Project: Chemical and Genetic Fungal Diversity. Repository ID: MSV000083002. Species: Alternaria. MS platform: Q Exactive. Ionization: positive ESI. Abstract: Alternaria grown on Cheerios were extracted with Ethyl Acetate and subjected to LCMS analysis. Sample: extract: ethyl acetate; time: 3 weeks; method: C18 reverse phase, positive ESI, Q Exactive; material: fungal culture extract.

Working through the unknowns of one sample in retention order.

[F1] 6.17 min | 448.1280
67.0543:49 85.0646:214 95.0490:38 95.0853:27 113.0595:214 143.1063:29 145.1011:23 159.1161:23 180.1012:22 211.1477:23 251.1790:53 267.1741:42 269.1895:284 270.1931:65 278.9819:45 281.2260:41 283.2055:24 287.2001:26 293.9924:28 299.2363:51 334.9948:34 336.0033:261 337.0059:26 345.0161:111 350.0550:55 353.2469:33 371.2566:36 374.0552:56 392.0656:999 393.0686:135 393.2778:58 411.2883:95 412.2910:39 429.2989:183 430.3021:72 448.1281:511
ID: Reads as metal adduct ion. (p = 0.50)

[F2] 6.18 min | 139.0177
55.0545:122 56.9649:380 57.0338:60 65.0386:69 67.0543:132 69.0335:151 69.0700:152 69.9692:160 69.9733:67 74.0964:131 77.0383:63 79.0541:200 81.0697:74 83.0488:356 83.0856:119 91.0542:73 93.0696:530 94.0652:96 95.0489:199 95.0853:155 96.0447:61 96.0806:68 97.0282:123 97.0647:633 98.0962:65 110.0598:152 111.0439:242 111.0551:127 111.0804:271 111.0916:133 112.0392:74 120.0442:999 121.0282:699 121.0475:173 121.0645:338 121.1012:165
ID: Likely calcium adduct ion: CaC4H7N2O+. This scan alone may not settle the call. (p = 0.77)

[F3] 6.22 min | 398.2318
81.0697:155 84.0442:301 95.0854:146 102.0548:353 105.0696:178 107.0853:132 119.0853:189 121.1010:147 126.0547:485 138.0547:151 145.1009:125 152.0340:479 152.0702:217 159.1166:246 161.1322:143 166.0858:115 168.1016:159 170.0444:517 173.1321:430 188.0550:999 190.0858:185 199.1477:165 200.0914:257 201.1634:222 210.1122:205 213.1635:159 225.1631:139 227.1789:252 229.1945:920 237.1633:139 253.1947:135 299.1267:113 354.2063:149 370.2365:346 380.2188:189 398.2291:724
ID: Mass differences fit CO to 370.2365. Fragments with one fitting formula: 173.1321 C13H17+, 170.0444 C7H8NO4+, 161.1322 C12H17+, 159.1166 C12H15+, 152.0702 C8H10NO2+, 145.1009 C11H13+, 138.0547 C7H8NO2+, 126.0547 C6H8NO2+, 121.1010 C9H13+, 119.0853 C9H11+, 107.0853 C8H11+, 105.0696 C8H9+, 102.0548 C4H8NO2+, 95.0854 C7H11+, 84.0442 C4H6NO+, 81.0697 C6H9+. Commonly read as 84.0442 (glutamate or glutamine fragment), though other structures fit. Formula: undetermined. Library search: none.

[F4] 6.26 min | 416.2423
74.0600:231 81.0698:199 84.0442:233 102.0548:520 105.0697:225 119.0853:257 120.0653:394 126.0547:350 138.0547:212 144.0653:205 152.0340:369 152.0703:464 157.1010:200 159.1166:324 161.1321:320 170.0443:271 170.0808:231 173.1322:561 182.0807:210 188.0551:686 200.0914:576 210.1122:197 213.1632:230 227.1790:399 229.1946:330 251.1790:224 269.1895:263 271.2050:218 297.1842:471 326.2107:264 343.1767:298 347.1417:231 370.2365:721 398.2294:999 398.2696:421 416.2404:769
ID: C24H34NO5+; most likely C24H33NO5 as [M+H]+. No structure assigned. (p = 0.85).
Fragment ions: 74.0600 C3H8NO+; 81.0698 C6H9+; 84.0442 C4H6NO+; 102.0548 C4H8NO2+; 105.0697 C8H9+; 119.0853 C9H11+; 120.0653 C4H10NO3+; 126.0547 C6H8NO2+; 138.0547 C7H8NO2+; 144.0653 C6H10NO3+; 152.0340 C7H6NO3+; 152.0703 C8H10NO2+; 157.1010 C12H13+; 159.1166 C12H15+; 161.1321 C12H17+; 170.0443 C7H8NO4+; 170.0808 C8H12NO3+; 173.1322 C13H17+; 182.0807 C9H12NO3+; 188.0551 C7H10NO5+; 200.0914 C9H14NO4+; 210.1122 C11H16NO3+; 213.1632 C16H21+; 227.1790 C17H23+ (C7H11NO5 lost); 229.1946 C17H25+ (C7H9NO5 lost); 251.1790 C19H23+ (C5H11NO5 lost); 269.1895 C19H25O+ (C5H9NO4 lost); 271.2050 C19H27O+ (C5H7NO4 lost); 297.1842 C20H25O2+ (C4H9NO3 lost); 326.2107 C21H28NO2+ (C3H6O3 lost); 343.1767 C20H25NO4+•; 370.2365 C23H32NO3+ (CH2O2 lost); 416.2404 C24H34NO5+ (precursor)

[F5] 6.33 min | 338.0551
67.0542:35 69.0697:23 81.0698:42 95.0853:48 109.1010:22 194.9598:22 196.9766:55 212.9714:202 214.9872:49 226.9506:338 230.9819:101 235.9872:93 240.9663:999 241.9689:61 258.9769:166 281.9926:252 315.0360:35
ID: Reads as inorganic or metal-containing ion. (p = 0.80)

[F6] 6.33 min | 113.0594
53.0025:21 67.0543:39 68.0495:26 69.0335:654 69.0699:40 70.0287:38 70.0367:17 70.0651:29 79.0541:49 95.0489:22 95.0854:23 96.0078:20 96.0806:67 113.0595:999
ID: Tentatively (Hydroxyethyl)methacrylate, C=C(C)C(=O)OCCO (C6H10O3, [M+H-H2O]+). (p = 0.67).
Chance of each structure for C6H10O3 [M+H-H2O]+: (Hydroxyethyl)methacrylate, C=C(C)C(=O)OCCO (0.67); other (0.33)
Fragment ions: 67.0543 C5H7+ (CH2O2 lost); 69.0335 C4H5O+ (C2H4O lost); 69.0699 C5H9+ (CO2 lost); 113.0595 C6H9O2+ (precursor)

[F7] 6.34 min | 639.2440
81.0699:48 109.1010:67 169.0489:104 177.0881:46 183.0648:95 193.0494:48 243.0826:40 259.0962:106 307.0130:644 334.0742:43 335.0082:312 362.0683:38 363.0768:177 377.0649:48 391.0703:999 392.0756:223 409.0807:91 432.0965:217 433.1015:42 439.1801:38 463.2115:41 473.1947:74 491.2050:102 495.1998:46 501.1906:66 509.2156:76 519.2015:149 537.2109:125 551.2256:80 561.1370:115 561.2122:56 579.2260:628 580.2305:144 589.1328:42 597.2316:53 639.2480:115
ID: Best ion formula, uncertain: C34H39O12+. This scan alone may not settle the call. Much of the strong signal is not assigned to this ion.

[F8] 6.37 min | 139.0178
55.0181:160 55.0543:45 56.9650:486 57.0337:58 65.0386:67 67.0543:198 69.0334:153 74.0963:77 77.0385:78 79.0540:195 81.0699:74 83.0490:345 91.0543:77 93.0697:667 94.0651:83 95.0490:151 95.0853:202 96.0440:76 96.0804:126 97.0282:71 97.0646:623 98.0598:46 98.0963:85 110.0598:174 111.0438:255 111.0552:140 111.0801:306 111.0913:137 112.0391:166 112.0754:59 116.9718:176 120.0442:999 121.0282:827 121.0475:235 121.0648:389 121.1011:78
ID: Likely calcium adduct ion: CaC4H7N2O+. This scan alone may not settle the call. (p = 0.77)

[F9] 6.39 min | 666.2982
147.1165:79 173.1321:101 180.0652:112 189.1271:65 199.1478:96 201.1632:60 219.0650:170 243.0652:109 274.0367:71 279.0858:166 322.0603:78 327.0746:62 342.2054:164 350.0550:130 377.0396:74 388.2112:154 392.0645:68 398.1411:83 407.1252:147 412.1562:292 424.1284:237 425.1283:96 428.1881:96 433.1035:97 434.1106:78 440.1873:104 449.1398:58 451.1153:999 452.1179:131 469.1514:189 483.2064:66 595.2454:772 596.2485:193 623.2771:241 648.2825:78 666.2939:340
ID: Fragments with one fitting formula: 173.1321 C13H17+, 147.1165 C11H15+. Formula: undetermined. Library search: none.

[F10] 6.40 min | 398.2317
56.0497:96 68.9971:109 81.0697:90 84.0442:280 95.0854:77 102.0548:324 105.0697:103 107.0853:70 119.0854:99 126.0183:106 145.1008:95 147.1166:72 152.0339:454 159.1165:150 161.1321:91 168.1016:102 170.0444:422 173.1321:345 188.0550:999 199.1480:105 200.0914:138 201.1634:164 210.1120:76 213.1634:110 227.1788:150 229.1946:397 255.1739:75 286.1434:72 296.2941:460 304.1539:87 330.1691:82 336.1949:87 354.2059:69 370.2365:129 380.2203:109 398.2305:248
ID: C24H32NO4+; most likely C24H31NO4 as [M+H]+. No structure assigned. (p = 0.92).
Chance of each structure for C24H31NO4 [M+H]+: Altercrasin E, CC=CC1C=C2C=CC3CC(C)CCC3C2(C)C(=O)C12C(=O)NC(C(C)O)C2=O (0.15); CC=CC=CC1C=CC2CC(C)C=CC2C1(C)C(O)=C1C(=O)NC(C(C)O)C1=O (in silico) (0.10); other (0.75)
Fragment ions: 56.0497 C3H6N+; 68.9971 C3HO2+; 81.0697 C6H9+; 84.0442 C4H6NO+; 95.0854 C7H11+; 102.0548 C4H8NO2+; 105.0697 C8H9+; 107.0853 C8H11+; 119.0854 C9H11+; 126.0183 C5H4NO3+; 145.1008 C11H13+; 147.1166 C11H15+; 152.0339 C7H6NO3+; 159.1165 C12H15+; 161.1321 C12H17+; 168.1016 C9H14NO2+; 170.0444 C7H8NO4+; 173.1321 C13H17+; 199.1480 C15H19+ (C9H13NO4 lost); 200.0914 C9H14NO4+ (C15H18 lost); 201.1634 C15H21+ (C9H11NO4 lost); 210.1120 C11H16NO3+ (C13H16O lost); 213.1634 C16H21+ (C8H11NO4 lost); 227.1788 C17H23+ (C7H9NO4 lost); 229.1946 C17H25+ (C7H7NO4 lost); 255.1739 C18H23O+ (C6H9NO3 lost); 286.1434 C17H20NO3+ (C7H12O lost); 304.1539 C17H22NO4+ (C7H10 lost); 330.1691 C19H24NO4+ (C5H8 lost); 336.1949 C22H26NO2+ (C2H6O2 lost); 354.2059 C22H28NO3+ (C2H4O lost); 370.2365 C23H32NO3+ (CO lost); 380.2203 C24H30NO3+ (H2O lost); 398.2305 C24H32NO4+ (precursor)

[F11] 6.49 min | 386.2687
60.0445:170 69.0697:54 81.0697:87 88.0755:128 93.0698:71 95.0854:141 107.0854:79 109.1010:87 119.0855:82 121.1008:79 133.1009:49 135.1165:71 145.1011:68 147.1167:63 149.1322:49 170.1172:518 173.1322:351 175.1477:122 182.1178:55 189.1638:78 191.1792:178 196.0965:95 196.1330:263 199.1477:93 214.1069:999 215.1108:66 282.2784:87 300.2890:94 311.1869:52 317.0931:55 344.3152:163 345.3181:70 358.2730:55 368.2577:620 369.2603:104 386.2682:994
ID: C24H36NO3+; most likely C24H35NO3 as [M+H]+. No structure assigned. (p = 0.89).
Fragment ions: 60.0445 C2H6NO+; 69.0697 C5H9+; 81.0697 C6H9+; 88.0755 C4H10NO+; 93.0698 C7H9+; 95.0854 C7H11+; 107.0854 C8H11+; 109.1010 C8H13+; 119.0855 C9H11+; 121.1008 C9H13+; 133.1009 C10H13+; 135.1165 C10H15+; 145.1011 C11H13+; 147.1167 C11H15+; 149.1322 C11H17+; 170.1172 C9H16NO2+; 173.1322 C13H17+; 175.1477 C13H19+; 182.1178 C10H16NO2+; 189.1638 C14H21+ (C10H15NO3 lost); 191.1792 C14H23+ (C10H13NO3 lost); 196.0965 C10H14NO3+ (C14H22 lost); 196.1330 C11H18NO2+ (C13H18O lost); 199.1477 C15H19+ (C9H17NO3 lost); 358.2730 C23H36NO2+ (CO lost); 368.2577 C24H34NO2+ (H2O lost); 386.2682 C24H36NO3+ (precursor)

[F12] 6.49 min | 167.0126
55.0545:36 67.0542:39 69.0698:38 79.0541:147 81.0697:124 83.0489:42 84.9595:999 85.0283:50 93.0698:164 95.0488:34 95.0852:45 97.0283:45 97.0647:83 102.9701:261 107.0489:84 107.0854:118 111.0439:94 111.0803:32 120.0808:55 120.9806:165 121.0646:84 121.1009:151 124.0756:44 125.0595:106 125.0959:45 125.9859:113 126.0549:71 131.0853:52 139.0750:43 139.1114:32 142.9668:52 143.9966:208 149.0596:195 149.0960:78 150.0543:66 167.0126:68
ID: Reads as inorganic or metal-containing ion. This scan alone may not settle the call. (p = 0.78)

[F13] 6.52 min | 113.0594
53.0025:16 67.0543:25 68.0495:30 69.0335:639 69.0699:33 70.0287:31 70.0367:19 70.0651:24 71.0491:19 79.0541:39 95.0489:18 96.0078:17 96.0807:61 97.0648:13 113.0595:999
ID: Tentatively (Hydroxyethyl)methacrylate, C=C(C)C(=O)OCCO (C6H10O3, [M+H-H2O]+). (p = 0.67).
Chance of each structure for C6H10O3 [M+H-H2O]+: (Hydroxyethyl)methacrylate, C=C(C)C(=O)OCCO (0.67); other (0.33)
Fragment ions: 69.0335 C4H5O+ (C2H4O lost); 69.0699 C5H9+ (CO2 lost); 113.0595 C6H9O2+ (precursor)

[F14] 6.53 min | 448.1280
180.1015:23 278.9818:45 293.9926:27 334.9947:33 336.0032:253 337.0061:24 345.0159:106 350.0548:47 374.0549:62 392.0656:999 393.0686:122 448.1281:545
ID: Reads as metal adduct ion. (p = 0.50)

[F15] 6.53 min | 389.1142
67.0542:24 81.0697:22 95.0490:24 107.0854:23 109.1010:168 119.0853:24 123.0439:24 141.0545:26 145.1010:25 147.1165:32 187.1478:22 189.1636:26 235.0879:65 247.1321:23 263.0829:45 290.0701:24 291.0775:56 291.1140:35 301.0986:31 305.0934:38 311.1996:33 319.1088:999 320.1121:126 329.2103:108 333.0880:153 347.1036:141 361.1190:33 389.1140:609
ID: Reads as metal adduct ion. (p = 0.74)
